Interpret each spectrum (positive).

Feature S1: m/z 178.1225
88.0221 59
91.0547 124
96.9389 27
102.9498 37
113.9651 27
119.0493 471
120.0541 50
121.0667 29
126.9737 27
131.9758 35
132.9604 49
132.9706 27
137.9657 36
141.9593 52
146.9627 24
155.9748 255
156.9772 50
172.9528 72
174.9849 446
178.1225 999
Best ion formula, uncertain: C11H16NO+. RT = 718 s

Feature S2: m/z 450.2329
111.0442 104 C6H7O2+
129.0557 37
155.0702 999
156.0739 124
173.0807 196 C8H13O4+
217.1070 200 C10H17O5+
389.1812 112 C18H29O9+ (loss of C2H7NO)
433.1503 38
433.2067 968 C20H33O10+ (loss of NH3)
434.2107 267
Likely 1,4,7,14,17,20-hexaoxacyclohexacosane-8,13,21,26-tetrone, O=C1CCCCC(=O)OCCOCCOC(=O)CCCCC(=O)OCCOCCO1 (C20H32O10, [M+NH4]+). Likely class: Carboxylic acids and derivatives. Confidence 0.74. RT = 718 s.
Ranked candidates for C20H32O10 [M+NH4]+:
  74% 1,4,7,14,17,20-hexaoxacyclohexacosane-8,13,21,26-tetrone, O=C1CCCCC(=O)OCCOCCOC(=O)CCCCC(=O)OCCOCCO1
  26% other

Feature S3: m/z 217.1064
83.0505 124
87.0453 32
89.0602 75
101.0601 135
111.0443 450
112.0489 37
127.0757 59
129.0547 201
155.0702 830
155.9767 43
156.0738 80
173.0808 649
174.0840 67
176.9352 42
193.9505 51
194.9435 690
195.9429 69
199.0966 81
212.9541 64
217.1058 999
Low-mass fragments fit 129.0547 C6H9O3+, 127.0757 C7H11O2+, 111.0443 C6H7O2+, 101.0601 C5H9O2+, 89.0602 C4H9O2+. RT = 719 s

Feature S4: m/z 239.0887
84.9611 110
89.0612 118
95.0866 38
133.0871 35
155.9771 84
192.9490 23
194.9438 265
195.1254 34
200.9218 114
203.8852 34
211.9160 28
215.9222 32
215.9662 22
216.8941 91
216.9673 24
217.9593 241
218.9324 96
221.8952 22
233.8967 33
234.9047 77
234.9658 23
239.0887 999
Composition C10H16NaO5+; not identified further. Another ion of the same compound would help confirm this. RT = 719 s

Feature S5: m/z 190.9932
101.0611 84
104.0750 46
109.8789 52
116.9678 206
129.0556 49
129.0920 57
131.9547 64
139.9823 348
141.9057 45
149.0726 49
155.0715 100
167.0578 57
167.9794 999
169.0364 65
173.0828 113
Likely inorganic or metal-containing ion. This scan alone may not settle the call. Confidence 0.78. RT = 720 s

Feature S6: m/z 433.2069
83.0497 63 C5H7O+
111.0443 143 C6H7O2+
127.0755 47 C7H11O2+
129.0547 50 C6H9O3+
155.0702 999
156.0735 101
173.0808 210 C8H13O4+
217.1069 167 C10H17O5+
389.1801 84 C18H29O9+ (loss of C2H4O)
433.2065 372 C20H33O10+ (precursor)
[M+H]+ of C20H32O10; best candidate, uncertain: 1,4,7,14,17,20-hexaoxacyclohexacosane-8,13,21,26-tetrone, O=C1CCCCC(=O)OCCOCCOC(=O)CCCCC(=O)OCCOCCO1. Confidence 0.67. RT = 720 s.
Ranked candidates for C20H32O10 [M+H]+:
  67% 1,4,7,14,17,20-hexaoxacyclohexacosane-8,13,21,26-tetrone, O=C1CCCCC(=O)OCCOCCOC(=O)CCCCC(=O)OCCOCCO1
  33% other

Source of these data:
Organism or sample type: Homo sapiens
Mass spectrometer: Q Exactive
Preparation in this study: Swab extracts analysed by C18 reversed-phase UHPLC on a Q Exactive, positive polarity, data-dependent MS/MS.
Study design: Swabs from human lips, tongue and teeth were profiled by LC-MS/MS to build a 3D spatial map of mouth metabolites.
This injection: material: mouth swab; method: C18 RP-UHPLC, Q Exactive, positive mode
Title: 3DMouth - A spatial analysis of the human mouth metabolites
Keywords: Human, Swab, Mouth, Teeth
